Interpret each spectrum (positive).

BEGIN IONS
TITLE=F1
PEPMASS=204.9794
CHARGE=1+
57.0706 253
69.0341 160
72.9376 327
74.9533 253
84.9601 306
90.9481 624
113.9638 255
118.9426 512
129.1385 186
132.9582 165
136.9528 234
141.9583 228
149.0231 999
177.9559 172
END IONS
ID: Likely inorganic or metal-containing ion. RT = 353 s

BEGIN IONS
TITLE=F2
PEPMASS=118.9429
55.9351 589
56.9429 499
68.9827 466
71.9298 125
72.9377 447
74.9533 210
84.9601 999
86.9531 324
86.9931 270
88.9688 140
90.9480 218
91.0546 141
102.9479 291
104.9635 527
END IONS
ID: Likely inorganic or metal-containing ion. RT = 345 s

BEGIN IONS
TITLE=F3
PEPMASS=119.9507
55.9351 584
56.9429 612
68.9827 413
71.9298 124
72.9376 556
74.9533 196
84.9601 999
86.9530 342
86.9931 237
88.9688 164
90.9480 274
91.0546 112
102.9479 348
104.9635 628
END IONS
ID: Likely inorganic or metal-containing ion. RT = 342 s

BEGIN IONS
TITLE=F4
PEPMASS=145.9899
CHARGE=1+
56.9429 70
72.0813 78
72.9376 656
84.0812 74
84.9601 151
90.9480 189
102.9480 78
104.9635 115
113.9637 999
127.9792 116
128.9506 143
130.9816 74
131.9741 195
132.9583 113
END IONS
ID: Likely inorganic or metal-containing ion. RT = 351 s

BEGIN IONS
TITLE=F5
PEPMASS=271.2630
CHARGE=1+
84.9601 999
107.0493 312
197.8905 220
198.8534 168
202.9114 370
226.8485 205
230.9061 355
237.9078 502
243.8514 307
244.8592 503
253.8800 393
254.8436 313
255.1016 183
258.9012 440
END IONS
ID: Ion formula probably C17H35O2+. Some main peaks are unassigned, so the spectrum may be mixed. RT = 355 s

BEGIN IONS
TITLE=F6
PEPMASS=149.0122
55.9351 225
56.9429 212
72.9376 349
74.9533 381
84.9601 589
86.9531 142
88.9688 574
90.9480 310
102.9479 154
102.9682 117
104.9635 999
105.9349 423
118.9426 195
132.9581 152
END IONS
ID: Likely inorganic or metal-containing ion. RT = 366 s

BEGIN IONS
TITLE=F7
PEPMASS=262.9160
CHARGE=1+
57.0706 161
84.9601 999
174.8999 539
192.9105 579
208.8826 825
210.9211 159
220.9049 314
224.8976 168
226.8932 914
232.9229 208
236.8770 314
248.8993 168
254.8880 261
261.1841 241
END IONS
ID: Likely inorganic or metal-containing ion. RT = 343 s

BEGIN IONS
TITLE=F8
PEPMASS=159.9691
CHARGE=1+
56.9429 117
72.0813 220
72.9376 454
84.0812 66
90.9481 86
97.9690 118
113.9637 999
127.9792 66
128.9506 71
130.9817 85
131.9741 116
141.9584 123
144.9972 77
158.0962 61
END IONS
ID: Likely inorganic or metal-containing ion. RT = 354 s

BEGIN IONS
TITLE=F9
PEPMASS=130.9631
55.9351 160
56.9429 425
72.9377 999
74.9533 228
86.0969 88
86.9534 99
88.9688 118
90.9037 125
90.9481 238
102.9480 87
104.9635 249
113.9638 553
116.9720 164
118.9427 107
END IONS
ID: Likely inorganic or metal-containing ion. RT = 349 s

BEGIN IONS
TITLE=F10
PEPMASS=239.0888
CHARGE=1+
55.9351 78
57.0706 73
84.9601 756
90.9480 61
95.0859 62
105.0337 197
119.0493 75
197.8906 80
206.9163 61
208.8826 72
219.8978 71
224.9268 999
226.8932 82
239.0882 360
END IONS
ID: Low-mass fragments fit 95.0859 C7H11+. RT = 366 s

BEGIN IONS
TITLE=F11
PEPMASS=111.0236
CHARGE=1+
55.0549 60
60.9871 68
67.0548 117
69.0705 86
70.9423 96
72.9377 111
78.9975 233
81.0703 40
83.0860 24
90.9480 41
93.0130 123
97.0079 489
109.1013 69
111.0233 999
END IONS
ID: Neutral losses: H2O to 93.0130, CH4O to 78.9975. RT = 343 s

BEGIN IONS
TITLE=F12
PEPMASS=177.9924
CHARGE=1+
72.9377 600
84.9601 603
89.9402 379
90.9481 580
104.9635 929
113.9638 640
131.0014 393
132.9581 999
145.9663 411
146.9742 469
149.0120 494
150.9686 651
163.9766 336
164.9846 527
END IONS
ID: Likely inorganic or metal-containing ion. RT = 353 s

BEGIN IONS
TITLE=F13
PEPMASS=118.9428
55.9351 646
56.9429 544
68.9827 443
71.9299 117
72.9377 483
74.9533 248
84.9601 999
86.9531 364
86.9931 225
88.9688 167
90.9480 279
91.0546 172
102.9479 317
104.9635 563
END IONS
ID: Likely inorganic or metal-containing ion. RT = 367 s

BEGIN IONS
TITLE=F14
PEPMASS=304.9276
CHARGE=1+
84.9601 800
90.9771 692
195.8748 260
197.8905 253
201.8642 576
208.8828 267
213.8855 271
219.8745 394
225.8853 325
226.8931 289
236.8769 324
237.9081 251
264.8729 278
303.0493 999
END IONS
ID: Likely inorganic or metal-containing ion. RT = 363 s

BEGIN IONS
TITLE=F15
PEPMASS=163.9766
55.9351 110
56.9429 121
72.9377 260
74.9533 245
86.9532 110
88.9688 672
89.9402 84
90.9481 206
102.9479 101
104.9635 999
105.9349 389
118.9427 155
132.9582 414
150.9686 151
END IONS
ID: Likely inorganic or metal-containing ion. RT = 351 s

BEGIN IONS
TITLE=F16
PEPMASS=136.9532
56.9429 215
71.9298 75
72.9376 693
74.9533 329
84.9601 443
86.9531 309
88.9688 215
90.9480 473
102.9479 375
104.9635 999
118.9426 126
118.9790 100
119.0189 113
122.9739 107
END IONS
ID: Likely inorganic or metal-containing ion. RT = 357 s

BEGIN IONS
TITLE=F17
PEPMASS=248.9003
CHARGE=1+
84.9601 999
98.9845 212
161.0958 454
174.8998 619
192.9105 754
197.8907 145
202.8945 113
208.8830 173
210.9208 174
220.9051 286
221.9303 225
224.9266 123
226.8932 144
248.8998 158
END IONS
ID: Likely inorganic or metal-containing ion. RT = 367 s

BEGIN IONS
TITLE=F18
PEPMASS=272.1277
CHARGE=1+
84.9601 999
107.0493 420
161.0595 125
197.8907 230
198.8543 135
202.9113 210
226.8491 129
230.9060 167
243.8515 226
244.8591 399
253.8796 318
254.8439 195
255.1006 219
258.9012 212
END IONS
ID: Ion formula C16H18NO3+; adduct and structure open. Some main peaks are unassigned, so the spectrum may be mixed. RT = 342 s

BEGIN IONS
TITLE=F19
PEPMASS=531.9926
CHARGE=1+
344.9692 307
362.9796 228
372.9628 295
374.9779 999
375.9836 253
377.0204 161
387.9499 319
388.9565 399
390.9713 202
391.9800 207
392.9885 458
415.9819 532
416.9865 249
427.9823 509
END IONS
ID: Likely inorganic or metal-containing ion. RT = 359 s

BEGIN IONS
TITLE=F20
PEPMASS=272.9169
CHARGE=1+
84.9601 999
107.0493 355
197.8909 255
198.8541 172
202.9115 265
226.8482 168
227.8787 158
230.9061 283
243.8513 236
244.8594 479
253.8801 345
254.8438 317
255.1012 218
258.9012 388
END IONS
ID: Likely inorganic or metal-containing ion. RT = 347 s

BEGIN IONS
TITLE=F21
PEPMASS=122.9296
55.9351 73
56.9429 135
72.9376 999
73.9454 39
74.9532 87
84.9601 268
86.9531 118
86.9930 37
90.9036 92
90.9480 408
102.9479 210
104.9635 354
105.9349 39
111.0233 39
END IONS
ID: Likely inorganic or metal-containing ion. RT = 350 s

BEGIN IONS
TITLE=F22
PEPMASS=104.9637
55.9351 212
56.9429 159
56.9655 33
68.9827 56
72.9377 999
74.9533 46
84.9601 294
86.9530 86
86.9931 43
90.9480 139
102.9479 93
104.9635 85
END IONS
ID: Likely inorganic or metal-containing ion. RT = 350 s

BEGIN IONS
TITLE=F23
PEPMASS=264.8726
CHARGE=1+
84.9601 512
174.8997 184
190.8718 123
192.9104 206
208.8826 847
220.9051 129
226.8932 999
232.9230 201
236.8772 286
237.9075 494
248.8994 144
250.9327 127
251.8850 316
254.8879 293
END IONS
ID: Likely inorganic or metal-containing ion. RT = 366 s

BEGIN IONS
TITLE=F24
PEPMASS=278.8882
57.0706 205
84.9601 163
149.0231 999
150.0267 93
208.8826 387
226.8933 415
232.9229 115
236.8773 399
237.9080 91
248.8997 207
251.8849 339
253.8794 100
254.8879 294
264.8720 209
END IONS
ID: Likely inorganic or metal-containing ion. RT = 367 s

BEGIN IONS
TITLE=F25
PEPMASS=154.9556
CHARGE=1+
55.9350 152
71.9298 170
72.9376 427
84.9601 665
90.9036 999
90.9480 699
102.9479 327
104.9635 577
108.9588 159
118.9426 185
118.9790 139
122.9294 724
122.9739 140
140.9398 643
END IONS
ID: Likely inorganic or metal-containing ion. RT = 365 s

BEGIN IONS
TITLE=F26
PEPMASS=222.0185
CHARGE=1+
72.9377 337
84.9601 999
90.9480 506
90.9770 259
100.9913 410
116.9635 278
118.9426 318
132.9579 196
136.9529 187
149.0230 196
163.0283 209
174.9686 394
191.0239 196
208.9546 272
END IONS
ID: Likely inorganic or metal-containing ion. RT = 344 s

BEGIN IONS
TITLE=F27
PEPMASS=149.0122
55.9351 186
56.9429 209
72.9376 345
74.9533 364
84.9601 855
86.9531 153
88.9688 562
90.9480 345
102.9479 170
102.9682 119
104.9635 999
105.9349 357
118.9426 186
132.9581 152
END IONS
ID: Likely inorganic or metal-containing ion. RT = 344 s

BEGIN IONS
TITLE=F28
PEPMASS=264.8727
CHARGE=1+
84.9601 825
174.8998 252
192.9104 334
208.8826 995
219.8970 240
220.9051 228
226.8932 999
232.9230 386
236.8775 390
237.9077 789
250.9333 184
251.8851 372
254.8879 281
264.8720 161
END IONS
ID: Likely inorganic or metal-containing ion. RT = 345 s

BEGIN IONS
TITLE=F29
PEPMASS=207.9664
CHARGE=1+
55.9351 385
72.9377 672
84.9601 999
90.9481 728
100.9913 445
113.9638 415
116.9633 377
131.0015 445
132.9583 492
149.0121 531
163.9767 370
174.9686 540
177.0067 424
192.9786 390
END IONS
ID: Likely inorganic or metal-containing ion. RT = 352 s

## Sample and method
Species: Nelumbo nucifera
Instrument: Q Exactive
Study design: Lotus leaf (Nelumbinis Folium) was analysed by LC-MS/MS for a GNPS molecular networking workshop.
Sample: material: leaf; method: Q Exactive
Project: Workshop molecular network
Accession: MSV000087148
